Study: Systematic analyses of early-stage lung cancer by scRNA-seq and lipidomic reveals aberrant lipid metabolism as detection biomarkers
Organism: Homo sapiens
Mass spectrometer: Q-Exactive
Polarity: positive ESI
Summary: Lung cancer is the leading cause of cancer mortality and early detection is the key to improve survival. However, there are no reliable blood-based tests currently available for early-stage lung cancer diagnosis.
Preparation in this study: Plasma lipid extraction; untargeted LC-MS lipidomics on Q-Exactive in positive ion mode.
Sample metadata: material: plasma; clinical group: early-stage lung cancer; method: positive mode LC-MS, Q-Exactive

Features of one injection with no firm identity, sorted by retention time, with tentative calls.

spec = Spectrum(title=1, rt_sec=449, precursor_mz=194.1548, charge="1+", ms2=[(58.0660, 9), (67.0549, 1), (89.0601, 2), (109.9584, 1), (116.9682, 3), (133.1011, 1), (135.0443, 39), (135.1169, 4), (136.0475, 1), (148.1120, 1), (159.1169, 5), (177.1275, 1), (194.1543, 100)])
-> C12H20NO+; most likely C12H19NO as [M+H]+. No structure assigned.

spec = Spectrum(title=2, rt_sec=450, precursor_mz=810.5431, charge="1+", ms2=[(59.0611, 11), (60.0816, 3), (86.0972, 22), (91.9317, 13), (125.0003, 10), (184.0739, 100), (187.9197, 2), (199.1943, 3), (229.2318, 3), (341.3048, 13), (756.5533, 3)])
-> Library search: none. No formula scored well. Small ions: 86.0972 C5H12N+, 59.0611 C2H7N2+.

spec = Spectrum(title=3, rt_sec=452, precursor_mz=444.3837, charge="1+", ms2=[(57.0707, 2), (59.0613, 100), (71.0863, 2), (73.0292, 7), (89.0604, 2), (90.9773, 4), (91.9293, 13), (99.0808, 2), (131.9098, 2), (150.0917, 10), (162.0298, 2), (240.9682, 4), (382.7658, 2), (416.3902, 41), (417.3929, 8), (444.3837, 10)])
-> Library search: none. No formula scored well. Losses from the precursor: CO to 416.3902. Small ions: 73.0292 C3H5O2+, 59.0613 C2H7N2+.

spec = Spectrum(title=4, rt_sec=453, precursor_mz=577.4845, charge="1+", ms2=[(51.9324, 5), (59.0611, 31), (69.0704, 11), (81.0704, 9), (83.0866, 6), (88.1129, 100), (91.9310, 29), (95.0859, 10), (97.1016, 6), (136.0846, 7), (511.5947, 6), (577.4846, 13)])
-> Tentative composition C36H65O5+. This ion alone may not settle the call. Much of the strong signal is not assigned to this ion.

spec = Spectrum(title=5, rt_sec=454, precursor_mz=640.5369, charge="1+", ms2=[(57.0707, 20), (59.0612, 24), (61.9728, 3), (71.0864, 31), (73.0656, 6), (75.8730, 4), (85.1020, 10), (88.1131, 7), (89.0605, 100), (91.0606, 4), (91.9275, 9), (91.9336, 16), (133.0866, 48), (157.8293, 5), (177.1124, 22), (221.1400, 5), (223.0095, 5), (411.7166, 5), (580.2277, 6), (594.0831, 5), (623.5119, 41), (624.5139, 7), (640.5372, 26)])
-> Tentatively CCCCCCCCCCCCCCCCCCOCCOCCOCCOCCOCCOCCOCCOCCO or a related isomer (C34H70O9, [M+NH4]+). Class: Organooxygen compounds.
Candidates for C34H70O9 [M+NH4]+, with the chance of each: CCCCCCCCCCCCCCCCCCOCCOCCOCCOCCOCCOCCOCCOCCO, p=0.61; something else, p=0.39
Assigned peaks: 640.5372: C34H74NO9+ precursor; 623.5119: C34H71O9+ (NH3 lost); 85.1020: C6H13+; 73.0656: C4H9O+; 71.0864: C5H11+; 57.0707: C4H9+

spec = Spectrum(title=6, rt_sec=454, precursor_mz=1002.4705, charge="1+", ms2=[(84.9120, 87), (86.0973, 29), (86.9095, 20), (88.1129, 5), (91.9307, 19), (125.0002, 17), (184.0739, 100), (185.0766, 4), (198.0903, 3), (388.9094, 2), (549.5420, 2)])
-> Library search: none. No formula scored well. Small ions: 88.1129 C5H14N+, 86.0973 C5H12N+.

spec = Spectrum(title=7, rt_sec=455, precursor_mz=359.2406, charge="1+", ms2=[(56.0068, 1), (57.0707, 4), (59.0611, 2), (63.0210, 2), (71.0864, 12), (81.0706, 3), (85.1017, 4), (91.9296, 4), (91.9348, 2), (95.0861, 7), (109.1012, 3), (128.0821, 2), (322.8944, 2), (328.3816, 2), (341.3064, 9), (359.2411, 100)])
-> C17H36NaO6+; most likely C17H36O6 as [M+Na]+. No structure assigned. Class: Organooxygen compounds. This ion alone may not settle the call.
Assigned peaks: 359.2411: C17H36NaO6+ precursor; 109.1012: C8H13+; 95.0861: C7H11+; 85.1017: C6H13+; 81.0706: C6H9+; 71.0864: C5H11+; 57.0707: C4H9+

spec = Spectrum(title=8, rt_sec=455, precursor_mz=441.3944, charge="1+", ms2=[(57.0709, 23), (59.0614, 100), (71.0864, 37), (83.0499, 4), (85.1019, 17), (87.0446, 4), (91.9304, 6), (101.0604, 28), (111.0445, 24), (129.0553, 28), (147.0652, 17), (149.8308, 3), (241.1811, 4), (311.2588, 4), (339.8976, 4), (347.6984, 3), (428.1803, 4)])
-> C27H53O4+; most likely C27H52O4 as [M+H]+. No structure assigned. Class: Fatty Acyls.
Candidates for C27H52O4 [M+H]+, with the chance of each: CCCCCCCCCCCCCOC(=O)CCCCC(=O)OCCCCCCCC (in silico), p=0.14; something else, p=0.86
Assigned peaks: 311.2588: C19H35O3+; 241.1811: C14H25O3+; 147.0652: C6H11O4+; 129.0553: C6H9O3+; 111.0445: C6H7O2+; 101.0604: C5H9O2+; 87.0446: C4H7O2+; 85.1019: C6H13+; 83.0499: C5H7O+; 71.0864: C5H11+; 57.0709: C4H9+
